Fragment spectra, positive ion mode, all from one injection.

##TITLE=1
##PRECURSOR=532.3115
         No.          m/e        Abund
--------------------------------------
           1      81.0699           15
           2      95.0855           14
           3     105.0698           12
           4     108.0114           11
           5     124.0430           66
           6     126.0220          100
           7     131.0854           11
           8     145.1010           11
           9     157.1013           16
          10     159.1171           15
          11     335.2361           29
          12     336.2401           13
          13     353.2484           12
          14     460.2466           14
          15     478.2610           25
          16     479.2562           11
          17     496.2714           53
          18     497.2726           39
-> Ion C26H47N2O7S+, likely [M+NH4]+ of C26H43NO7S; structure open. The selected precursor is its M+1 isotope peak. tR 324 s.

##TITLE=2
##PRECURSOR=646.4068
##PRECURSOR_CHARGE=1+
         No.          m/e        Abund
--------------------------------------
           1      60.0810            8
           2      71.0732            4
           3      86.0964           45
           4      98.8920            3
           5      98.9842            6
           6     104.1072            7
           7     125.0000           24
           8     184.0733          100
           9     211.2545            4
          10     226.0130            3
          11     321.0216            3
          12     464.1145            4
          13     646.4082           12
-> Ion formula probably C33H61NO9P+. tR 490 s.
Fragment ions: 60.0810 C3H10N+ | 86.0964 C5H12N+ | 98.9842 H4O4P+ | 104.1072 C5H14NO+ | 125.0000 C2H6O4P+ | 184.0733 C5H15NO4P+ | 646.4082 C33H61NO9P+ precursor

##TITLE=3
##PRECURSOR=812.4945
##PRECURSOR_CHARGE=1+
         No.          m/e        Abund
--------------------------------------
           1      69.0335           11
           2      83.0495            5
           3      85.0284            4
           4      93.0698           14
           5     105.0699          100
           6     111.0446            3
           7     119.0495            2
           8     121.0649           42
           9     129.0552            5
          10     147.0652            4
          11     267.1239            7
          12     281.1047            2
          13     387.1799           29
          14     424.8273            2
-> By mass alone: 121.0649 C8H9O+, 105.0699 C8H9+, 93.0698 C7H9+, 69.0335 C4H5O+. No formula scored well. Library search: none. tR 373 s.

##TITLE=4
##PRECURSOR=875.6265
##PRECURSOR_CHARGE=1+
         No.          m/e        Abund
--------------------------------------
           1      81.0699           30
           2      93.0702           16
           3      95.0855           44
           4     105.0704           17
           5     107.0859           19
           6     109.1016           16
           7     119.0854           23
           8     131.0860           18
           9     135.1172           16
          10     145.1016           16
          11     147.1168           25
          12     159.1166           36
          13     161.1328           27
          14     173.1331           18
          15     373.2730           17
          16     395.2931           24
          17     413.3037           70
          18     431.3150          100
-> By mass alone: 161.1328 C12H17+, 159.1166 C12H15+, 147.1168 C11H15+, 145.1016 C11H13+, 135.1172 C10H15+, 131.0860 C10H11+, 119.0854 C9H11+, 109.1016 C8H13+, 107.0859 C8H11+, 105.0704 C8H9+, 95.0855 C7H11+, 93.0702 C7H9+, 81.0699 C6H9+. No formula scored well. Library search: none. tR 344 s.

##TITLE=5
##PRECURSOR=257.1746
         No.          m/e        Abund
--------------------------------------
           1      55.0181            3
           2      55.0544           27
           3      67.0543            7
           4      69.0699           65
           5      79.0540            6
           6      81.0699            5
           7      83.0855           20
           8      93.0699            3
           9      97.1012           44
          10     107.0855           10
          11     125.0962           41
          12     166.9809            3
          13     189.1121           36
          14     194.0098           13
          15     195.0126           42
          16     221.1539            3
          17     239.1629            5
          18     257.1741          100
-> Ion C14H25O4+, likely [M+H]+ of C14H24O4; structure open. tR 336 s.
Structure candidates for C14H24O4 [M+H]+, most likely first: 0.30 1,7-dioxacyclohexadecane-8,16-dione, O=C1CCCCCCCC(=O)OCCCCCO1 | 0.24 3,3-dimethyl-1,5-dioxacyclotetradecane-6,14-dione, CC1(C)COC(=O)CCCCCCCC(=O)OC1 | 0.46 other
Fragment ions: 55.0181 C3H3O+ | 55.0544 C4H7+ | 67.0543 C5H7+ (C9H18O4 lost) | 69.0699 C5H9+ (C9H16O4 lost) | 79.0540 C6H7+ (C8H18O4 lost) | 81.0699 C6H9+ (C8H16O4 lost) | 83.0855 C6H11+ (C8H14O4 lost) | 93.0699 C7H9+ (C7H16O4 lost) | 97.1012 C7H13+ (C7H12O4 lost) | 107.0855 C8H11+ (C6H14O4 lost) | 125.0962 C8H13O+ (C6H12O3 lost) | 189.1121 C9H17O4+ (C5H8 lost) | 221.1539 C14H21O2+ (2 H2O lost) | 257.1741 C14H25O4+ precursor

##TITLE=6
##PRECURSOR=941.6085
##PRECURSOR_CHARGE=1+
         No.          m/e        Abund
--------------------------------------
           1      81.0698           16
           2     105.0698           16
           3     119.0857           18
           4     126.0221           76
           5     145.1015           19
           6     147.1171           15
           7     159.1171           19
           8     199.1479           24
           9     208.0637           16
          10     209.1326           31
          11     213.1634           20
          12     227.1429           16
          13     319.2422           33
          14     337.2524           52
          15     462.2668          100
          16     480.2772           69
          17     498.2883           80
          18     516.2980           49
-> Ion formula probably C54H89N2O7S2+. This ion alone may not settle the call. tR 368 s.
Fragment ions: 81.0698 C6H9+ | 105.0698 C8H9+ | 119.0857 C9H11+ | 126.0221 C2H8NO3S+ | 145.1015 C11H13+ | 147.1171 C11H15+ | 159.1171 C12H15+ | 199.1479 C15H19+ | 208.0637 C7H14NO4S+ | 213.1634 C16H21+ | 227.1429 C16H19O+ | 462.2668 C26H40NO4S+ | 480.2772 C26H42NO5S+ | 498.2883 C26H44NO6S+

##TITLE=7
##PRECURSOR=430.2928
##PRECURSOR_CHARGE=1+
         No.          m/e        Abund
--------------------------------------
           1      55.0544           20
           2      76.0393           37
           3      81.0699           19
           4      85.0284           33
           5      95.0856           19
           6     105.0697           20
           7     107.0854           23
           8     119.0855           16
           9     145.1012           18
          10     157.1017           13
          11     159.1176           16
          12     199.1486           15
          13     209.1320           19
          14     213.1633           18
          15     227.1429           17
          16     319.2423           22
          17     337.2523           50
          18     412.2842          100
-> By mass alone: 157.1017 C12H13+, 145.1012 C11H13+, 119.0855 C9H11+, 107.0854 C8H11+, 105.0697 C8H9+, 95.0856 C7H11+, 85.0284 C4H5O2+, 81.0699 C6H9+, 76.0393 C2H6NO2+, 55.0544 C4H7+. No formula scored well. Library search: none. tR 343 s.

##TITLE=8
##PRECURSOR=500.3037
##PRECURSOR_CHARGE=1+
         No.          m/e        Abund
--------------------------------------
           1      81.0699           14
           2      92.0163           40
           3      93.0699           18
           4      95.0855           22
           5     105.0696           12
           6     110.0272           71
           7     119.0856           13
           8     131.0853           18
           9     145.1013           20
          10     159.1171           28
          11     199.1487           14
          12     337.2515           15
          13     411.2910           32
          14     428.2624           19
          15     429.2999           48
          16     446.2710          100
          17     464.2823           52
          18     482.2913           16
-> Ion C26H46NO6S+, likely [M+H]+ of C26H45NO6S; structure open. Likely class: Steroids and steroid derivatives. tR 312 s.
Fragment ions: 81.0699 C6H9+ | 92.0163 C2H6NOS+ | 93.0699 C7H9+ | 95.0855 C7H11+ | 105.0696 C8H9+ | 110.0272 C2H8NO2S+ | 119.0856 C9H11+ | 131.0853 C10H11+ | 145.1013 C11H13+ | 159.1171 C12H15+ | 199.1487 C15H19+ | 428.2624 C26H38NO2S+ (H8O4 lost) | 446.2710 C26H40NO3S+ (3 H2O lost) | 464.2823 C26H42NO4S+ (2 H2O lost)

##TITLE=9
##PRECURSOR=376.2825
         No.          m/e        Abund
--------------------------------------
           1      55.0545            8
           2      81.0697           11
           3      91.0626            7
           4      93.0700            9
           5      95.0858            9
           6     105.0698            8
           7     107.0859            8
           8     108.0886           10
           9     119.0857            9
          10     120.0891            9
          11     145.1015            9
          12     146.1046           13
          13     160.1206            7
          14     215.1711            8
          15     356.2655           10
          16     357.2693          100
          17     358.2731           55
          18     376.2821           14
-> Losses from the precursor: H2O to 358.2731. By mass alone: 145.1015 C11H13+, 119.0857 C9H11+, 107.0859 C8H11+, 105.0698 C8H9+, 95.0858 C7H11+, 93.0700 C7H9+, 81.0697 C6H9+, 55.0545 C4H7+. No formula scored well. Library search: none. tR 370 s.

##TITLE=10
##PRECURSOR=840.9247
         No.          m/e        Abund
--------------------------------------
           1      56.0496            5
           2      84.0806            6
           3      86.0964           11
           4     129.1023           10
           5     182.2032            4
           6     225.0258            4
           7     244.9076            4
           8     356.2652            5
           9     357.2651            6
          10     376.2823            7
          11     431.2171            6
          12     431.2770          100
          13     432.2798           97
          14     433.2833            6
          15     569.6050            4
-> By mass alone: 129.1023 C6H13N2O+, 86.0964 C5H12N+, 84.0806 C5H10N+. No formula scored well. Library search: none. tR 369 s.

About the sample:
Source: Mus musculus
Instrument: Q Exactive
Sample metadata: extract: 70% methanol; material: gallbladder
Project: BAAT knockout mouse metabolome
